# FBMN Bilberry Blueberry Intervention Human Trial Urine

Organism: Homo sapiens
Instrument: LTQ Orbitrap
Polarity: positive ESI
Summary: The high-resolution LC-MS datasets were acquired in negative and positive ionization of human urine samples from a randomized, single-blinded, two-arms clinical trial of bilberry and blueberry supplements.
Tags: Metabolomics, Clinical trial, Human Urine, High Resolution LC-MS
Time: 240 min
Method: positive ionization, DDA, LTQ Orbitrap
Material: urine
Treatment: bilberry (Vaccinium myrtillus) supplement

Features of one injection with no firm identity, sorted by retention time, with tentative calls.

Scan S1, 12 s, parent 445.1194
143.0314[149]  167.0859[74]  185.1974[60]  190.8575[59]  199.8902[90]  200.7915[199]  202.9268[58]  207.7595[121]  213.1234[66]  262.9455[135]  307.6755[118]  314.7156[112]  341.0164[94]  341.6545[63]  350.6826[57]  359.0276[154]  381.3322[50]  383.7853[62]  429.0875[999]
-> Reads as siloxane background ion.

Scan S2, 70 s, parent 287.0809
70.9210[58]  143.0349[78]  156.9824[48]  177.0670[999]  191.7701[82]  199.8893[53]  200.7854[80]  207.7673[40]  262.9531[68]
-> Tentative composition C9H21O6P2+. A better scan would help confirm this.
Structure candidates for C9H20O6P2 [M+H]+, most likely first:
- CCC1(COP(C)(=O)OC)COP(C)(=O)OC1, p=24%
- something else, p=76%

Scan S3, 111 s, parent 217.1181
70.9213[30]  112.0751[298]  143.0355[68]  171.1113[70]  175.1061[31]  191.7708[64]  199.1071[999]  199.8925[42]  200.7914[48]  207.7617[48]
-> Precursor loses H2O to 199.1071. Ion C9H17N2O4+, likely [M+H]+ of C9H16N2O4; structure open. A better scan would help confirm this.
Structure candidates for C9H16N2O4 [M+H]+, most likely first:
- 1,3-bis(2-hydroxyethyl)-5,5-dimethylimidazolidine-2,4-dione, CC1(C)C(=O)N(CCO)C(=O)N1CCO, p=16%
- OCC1C(O)C(O)C(O)C2=NCCCN21, p=4%
- something else, p=80%

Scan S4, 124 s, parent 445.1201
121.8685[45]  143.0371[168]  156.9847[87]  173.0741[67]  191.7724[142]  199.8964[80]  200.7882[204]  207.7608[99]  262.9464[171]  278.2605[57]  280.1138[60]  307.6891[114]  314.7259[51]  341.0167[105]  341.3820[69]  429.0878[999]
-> Reads as siloxane background ion.

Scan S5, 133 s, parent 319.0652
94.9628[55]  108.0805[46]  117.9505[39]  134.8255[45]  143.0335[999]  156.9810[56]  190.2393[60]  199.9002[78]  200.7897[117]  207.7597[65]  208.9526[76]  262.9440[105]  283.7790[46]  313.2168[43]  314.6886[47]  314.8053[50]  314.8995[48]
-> Precursor loses C6H8O6 to 143.0335. No confident formula. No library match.

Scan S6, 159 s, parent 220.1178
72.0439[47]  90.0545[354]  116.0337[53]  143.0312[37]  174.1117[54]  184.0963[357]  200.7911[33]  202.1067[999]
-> Precursor loses H2O to 202.1067, 2 H2O to 184.0963. Likely pantothenic acid, CC(C)(CO)C(O)C(=O)NCCC(=O)O (C9H17NO5, [M+H]+). Class: Organooxygen compounds.
Structure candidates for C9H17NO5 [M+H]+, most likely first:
- pantothenic acid, CC(C)(CO)C(O)C(=O)NCCC(=O)O, p=79%
- CC(C)(CO)C(O)C(=O)OCCC(N)=O, p=3%
- something else, p=18%

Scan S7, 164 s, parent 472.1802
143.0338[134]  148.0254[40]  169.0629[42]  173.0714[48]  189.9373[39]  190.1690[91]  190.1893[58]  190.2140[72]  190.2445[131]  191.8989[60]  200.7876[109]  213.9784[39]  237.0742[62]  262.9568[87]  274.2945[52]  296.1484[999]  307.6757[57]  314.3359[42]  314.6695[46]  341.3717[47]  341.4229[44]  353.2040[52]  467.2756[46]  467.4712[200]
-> Precursor loses C6H8O6 to 296.1484. No confident formula. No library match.

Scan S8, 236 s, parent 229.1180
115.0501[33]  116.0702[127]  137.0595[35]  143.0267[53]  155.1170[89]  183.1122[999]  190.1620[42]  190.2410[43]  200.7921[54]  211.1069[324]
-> Precursor loses H2O to 211.1069, CH2O2 to 183.1122. Assigned ions: 211.1069 C10H15N2O3+, 183.1122 C9H15N2O2+, 155.1170 C8H15N2O+, 116.0702 C5H10NO2+. Ion C10H17N2O4+, likely [M+H]+ of C10H16N2O4; structure open. Class: Carboxylic acids and derivatives.
Structure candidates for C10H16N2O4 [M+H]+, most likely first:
- Pyroglutamylvaline, CC(C)C(NC(=O)C1CCC(=O)N1)C(=O)O, p=29%
- 3-(3,6-dioxo-5-propan-2-ylpiperazin-2-yl)propanoic acid, CC(C)C1NC(=O)C(CCC(=O)O)NC1=O, p=11%
- something else, p=60%

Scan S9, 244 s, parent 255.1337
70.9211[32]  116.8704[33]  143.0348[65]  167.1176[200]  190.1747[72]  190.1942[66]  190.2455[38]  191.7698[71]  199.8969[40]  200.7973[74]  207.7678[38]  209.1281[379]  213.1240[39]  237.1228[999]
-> Precursor loses H2O to 237.1228, CH2O2 to 209.1281. Tentative composition C12H19N2O4+. This spectrum alone may not be enough to confirm it.
Structure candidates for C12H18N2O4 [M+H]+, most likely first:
- 2-acetamido-6-(5-oxo-2H-pyrrol-1-yl)hexanoic acid, CC(=O)NC(CCCCN1CC=CC1=O)C(=O)O, p=7%
- CC#CC(=O)NCCCCC(NC(C)=O)C(=O)O (in silico), p=4%
- something else, p=89%

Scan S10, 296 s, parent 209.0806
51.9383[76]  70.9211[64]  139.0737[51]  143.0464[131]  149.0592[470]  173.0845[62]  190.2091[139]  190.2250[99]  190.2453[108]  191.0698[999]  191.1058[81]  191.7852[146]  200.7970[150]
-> Precursor loses H2O to 191.0698, C2H4O2 to 149.0592. Fragments: 191.0698 C11H11O3+, 149.0592 C9H9O2+. Ion C11H13O4+, likely [M+H]+ of C11H12O4; structure open.
Structure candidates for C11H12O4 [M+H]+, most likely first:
- 5-(3,4-Dihydroxybenzyl)-4,5-dihydrofuran-2(3H)-one, O=C1CCC(Cc2ccc(O)c(O)c2)O1, p=20%
- 5-(3',5'-dihydroxyphenyl)-gamma-valerolactone, O=C1CCC(Cc2cc(O)cc(O)c2)O1, p=4%
- something else, p=76%

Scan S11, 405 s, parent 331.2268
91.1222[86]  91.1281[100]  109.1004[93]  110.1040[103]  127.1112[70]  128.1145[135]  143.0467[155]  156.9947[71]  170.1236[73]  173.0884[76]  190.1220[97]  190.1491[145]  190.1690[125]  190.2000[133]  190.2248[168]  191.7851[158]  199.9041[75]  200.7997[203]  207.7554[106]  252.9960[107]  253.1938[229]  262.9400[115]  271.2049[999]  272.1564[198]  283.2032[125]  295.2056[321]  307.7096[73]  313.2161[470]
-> Precursor loses H2O to 313.2161, 2 H2O to 295.2056, C2H4O2 to 271.2049. Ion C21H31O3+, likely [M+H]+ of C21H30O3; structure open. Class: Steroids and steroid derivatives.
Structure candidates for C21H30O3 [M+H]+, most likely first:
- Dehydroepiandrosterone acetate, CC(=O)OC1CCC2(C)C(=CCC3C4CCC(=O)C4(C)CCC32)C1, p=10%
- 16,17-Epoxypregnenolone, CC(=O)C12OC1CC1C3CC=C4CC(O)CCC4(C)C3CCC12C, p=7%
- CC12CCC3C4=C(CCC3C1CCC21CC(O)CO1)CC(=O)CC4, p=7%
- something else, p=76%

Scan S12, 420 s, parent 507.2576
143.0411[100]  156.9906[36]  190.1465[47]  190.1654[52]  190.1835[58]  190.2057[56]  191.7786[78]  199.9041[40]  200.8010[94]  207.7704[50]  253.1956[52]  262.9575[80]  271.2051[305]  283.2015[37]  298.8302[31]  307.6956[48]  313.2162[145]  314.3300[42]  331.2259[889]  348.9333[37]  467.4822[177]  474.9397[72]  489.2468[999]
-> Precursor loses H2O to 489.2468, C6H8O6 to 331.2259. Ranked ion formulas (unconfirmed): C26H34F3N4O3+ (56% of fragment height). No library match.

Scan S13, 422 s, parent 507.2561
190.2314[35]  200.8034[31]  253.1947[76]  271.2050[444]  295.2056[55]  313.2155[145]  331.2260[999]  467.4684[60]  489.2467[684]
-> Ranked ion formulas (unconfirmed): C26H34F3N4O3+ (73% of fragment height). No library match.

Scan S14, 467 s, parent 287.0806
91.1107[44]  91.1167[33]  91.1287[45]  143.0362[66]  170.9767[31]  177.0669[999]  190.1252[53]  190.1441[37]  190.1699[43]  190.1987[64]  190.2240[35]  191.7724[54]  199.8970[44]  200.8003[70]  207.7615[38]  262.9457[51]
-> Tentative composition C9H21O6P2+. A better scan would help confirm this.
Structure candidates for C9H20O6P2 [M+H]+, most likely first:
- CCC1(COP(C)(=O)OC)COP(C)(=O)OC1, p=24%
- something else, p=76%

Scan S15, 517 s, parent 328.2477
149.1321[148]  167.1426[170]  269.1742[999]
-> Precursor loses C3H9N to 269.1742. The ion is C18H34NO4+. A better scan would help confirm this.

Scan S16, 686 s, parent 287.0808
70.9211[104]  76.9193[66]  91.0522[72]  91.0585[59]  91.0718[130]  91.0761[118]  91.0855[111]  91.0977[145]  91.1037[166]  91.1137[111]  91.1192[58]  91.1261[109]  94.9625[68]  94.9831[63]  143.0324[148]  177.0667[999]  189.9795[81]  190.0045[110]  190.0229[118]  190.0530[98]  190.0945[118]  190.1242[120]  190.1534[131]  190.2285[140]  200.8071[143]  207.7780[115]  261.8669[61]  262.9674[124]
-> Main product ions: 177.0667 C7H14O3P+, 91.0761 C4H11O2+. Tentative composition C9H21O6P2+. Some main peaks are unassigned, so the spectrum may be mixed.
